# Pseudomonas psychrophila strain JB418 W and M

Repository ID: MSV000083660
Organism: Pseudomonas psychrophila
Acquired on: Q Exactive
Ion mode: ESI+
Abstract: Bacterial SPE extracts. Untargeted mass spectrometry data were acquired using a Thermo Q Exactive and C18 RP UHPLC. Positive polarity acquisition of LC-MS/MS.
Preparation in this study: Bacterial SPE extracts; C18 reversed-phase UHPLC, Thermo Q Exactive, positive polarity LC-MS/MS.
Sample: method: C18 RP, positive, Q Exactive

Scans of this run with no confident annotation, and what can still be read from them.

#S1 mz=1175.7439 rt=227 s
faint (<10%): m/z 91.864; 91.869; 134.828; 227.175 [C12H23N2O2+]; 231.171; 324.228 [C17H30N3O3+]; 339.752; 340.200 [C16H22N9+]; 417.693; 441.298; 443.299; 471.302
moderate (10-50%): m/z 120.081 [C8H10N+]; 183.149 [C10H19N2O+]; 199.180 [C11H23N2O+]; 211.144 [C11H19N2O2+]; 217.134 [C13H17N2O+]; 245.129 [C14H17N2O2+]; 358.213 [C20H28N3O3+]; 588.376
intense (>50%): m/z 70.065 [C4H8N+]; 86.096 [C5H12N+]
Result: Ion C62H99N10O12+, likely [2M+H]+ of C31H49N5O6; structure open. Class: Polypeptides. This ion alone may not settle the call.

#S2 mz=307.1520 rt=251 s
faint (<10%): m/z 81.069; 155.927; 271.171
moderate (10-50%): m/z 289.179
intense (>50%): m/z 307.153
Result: Tentative composition C15H24NaO5+. This ion alone may not settle the call.

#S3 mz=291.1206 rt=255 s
faint (<10%): m/z 55.055 [C4H7+]; 81.070 [C6H9+]; 105.070 [C8H9+]; 107.049 [C7H7O+]; 107.086 [C8H11+]; 117.070 [C9H9+]; 121.065 [C8H9O+]; 121.101 [C9H13+]; 131.086 [C10H11+]; 133.101 [C10H13+]; 161.096 [C11H13O+]
moderate (10-50%): m/z 67.055 [C5H7+]; 79.055 [C6H7+]; 93.070 [C7H9+]; 95.086 [C7H11+]; 119.085 [C9H11+]; 135.081 [C9H11O+]; 145.101 [C11H13+]; 147.081 [C10H11O+]; 149.096 [C10H13O+]; 273.185
intense (>50%): m/z 291.121 [precursor]
Result: Ion C14H20NaO5+, likely [M+Na]+ of C14H20O5; structure open.

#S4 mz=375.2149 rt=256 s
faint (<10%): m/z 181.218; 292.185; 358.206
intense (>50%): m/z 357.204 [C20H30NaO4+]; 375.215 [precursor]
Result: Tentative composition C20H32NaO5+.
Ranked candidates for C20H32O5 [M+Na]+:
  Prostaglandin E2, CCCCCC(O)C=CC1C(O)CC(=O)C1CC=CCCCC(=O)O (0.47)
  PGI2, CCCCCC(O)C=CC1C(O)CC2OC(=CCCCC(=O)O)CC21 (0.03)
  none of these (0.50)

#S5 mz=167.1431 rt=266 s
faint (<10%): m/z 71.049 [C4H7O+]; 83.050 [C5H7O+]; 85.065 [C5H9O+]; 109.101 [C8H13+]; 120.081
moderate (10-50%): m/z 55.055 [C4H7+]; 56.965; 67.055 [C5H7+]; 69.070 [C5H9+]; 79.054 [C6H7+]; 81.070 [C6H9+]; 83.086 [C6H11+]; 93.070 [C7H9+]; 95.086 [C7H11+]; 97.065 [C6H9O+]; 102.971; 107.086 [C8H11+]; 111.081 [C7H11O+]; 121.101 [C9H13+]
intense (>50%): m/z 84.960; 149.132 [C11H17+]; 167.143 [precursor]
Result: Ion formula C11H19O+; adduct and structure open.

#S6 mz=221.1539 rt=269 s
faint (<10%): m/z 69.070 [C5H9+]; 79.054 [C6H7+]; 121.101 [C9H13+]; 147.117 [C11H15+]; 165.091 [C10H13O2+]
moderate (10-50%): m/z 81.070 [C6H9+]; 90.977; 91.054 [C7H7+]; 93.070 [C7H9+]; 95.085 [C7H11+]; 105.070 [C8H9+]; 107.086 [C8H11+]; 119.086 [C9H11+]; 133.101 [C10H13+]; 147.081 [C10H11O+]; 159.117 [C12H15+]; 161.096 [C11H13O+]; 175.148 [C13H19+]; 185.133 [C14H17+]; 203.143 [C14H19O+]
intense (>50%): m/z 161.133 [C12H17+]; 221.154 [precursor]
Result: Tentatively the lipid FA 14:3;O (C14H22O3, [M+H-H2O]+).

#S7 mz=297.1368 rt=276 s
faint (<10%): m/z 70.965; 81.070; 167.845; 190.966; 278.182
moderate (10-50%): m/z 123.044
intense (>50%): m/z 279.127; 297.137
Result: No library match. Candidate ion formulas, none certain: C12H25O6S+ 0.31. Mass differences fit H2O to 279.127. By mass alone: 81.070 C6H9+.

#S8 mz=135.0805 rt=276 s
faint (<10%): m/z 56.965; 86.973; 105.078; 119.050 [C8H7O+]
moderate (10-50%): m/z 53.940; 55.018 [C3H3O+]; 55.935; 67.055 [C5H7+]; 72.937; 81.070 [C6H9+]; 89.940; 90.948; 91.055 [C7H7+]; 105.070 [C8H9+]; 107.049 [C7H7O+]; 107.951; 125.961; 126.955
intense (>50%): m/z 79.054 [C6H7+]; 93.070 [C7H9+]; 107.086 [C8H11+]; 135.080 [precursor]
Result: Ion C9H11O+, likely [M+H]+ of C9H10O; structure open.

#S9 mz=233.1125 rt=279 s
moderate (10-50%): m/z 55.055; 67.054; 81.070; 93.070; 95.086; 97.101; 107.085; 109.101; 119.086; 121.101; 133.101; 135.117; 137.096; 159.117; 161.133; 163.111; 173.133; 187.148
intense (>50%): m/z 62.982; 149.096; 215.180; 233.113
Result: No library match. Formula: undetermined. By mass alone: 173.133 C13H17+, 159.117 C12H15+, 121.101 C9H13+, 119.086 C9H11+, 107.085 C8H11+, 95.086 C7H11+, 93.070 C7H9+, 81.070 C6H9+, 67.054 C5H7+.

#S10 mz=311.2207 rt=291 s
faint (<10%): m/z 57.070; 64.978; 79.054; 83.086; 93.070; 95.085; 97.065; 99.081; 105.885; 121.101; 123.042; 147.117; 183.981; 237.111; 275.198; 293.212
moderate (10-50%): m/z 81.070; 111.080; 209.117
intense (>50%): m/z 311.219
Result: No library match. Formula: undetermined. Mass differences fit 2 H2O to 275.198. By mass alone: 147.117 C11H15+, 121.101 C9H13+, 111.080 C7H11O+, 99.081 C6H11O+, 97.065 C6H9O+, 95.085 C7H11+, 93.070 C7H9+, 83.086 C6H11+, 81.070 C6H9+, 79.054 C6H7+, 57.070 C4H9+.

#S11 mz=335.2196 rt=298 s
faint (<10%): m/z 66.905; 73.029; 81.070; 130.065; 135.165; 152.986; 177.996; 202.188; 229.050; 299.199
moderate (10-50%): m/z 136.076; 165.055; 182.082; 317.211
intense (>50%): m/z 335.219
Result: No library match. Formula: undetermined. Mass differences fit 2 H2O to 299.199. By mass alone: 130.065 C9H8N+, 81.070 C6H9+.

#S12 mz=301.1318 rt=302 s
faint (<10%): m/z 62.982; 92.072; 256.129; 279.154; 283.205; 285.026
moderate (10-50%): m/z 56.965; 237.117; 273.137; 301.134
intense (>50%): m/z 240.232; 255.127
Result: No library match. Formula: undetermined. Mass differences fit CO to 273.137, CH2O2 to 255.127, CH2O2 + H2O to 237.117.

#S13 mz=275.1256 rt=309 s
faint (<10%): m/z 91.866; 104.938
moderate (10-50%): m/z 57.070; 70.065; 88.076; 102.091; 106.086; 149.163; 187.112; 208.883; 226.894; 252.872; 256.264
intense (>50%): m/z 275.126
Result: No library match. Formula: undetermined. By mass alone: 106.086 C4H12NO2+, 102.091 C5H12NO+, 88.076 C4H10NO+, 70.065 C4H8N+. Commonly read as 70.065 (proline immonium), though other structures fit.

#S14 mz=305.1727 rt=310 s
faint (<10%): m/z 145.919; 147.849; 223.850
moderate (10-50%): m/z 123.044 [C7H7O2+]
intense (>50%): m/z 305.173 [precursor]
Result: Tentative composition C16H26NaO4+. This ion alone may not settle the call.

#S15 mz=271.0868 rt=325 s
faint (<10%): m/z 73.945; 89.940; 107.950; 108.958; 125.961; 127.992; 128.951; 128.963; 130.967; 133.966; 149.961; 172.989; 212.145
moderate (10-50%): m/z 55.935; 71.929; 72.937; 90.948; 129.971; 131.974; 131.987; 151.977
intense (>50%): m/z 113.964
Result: Likely iron adduct ion: FeC11H21NO3+.
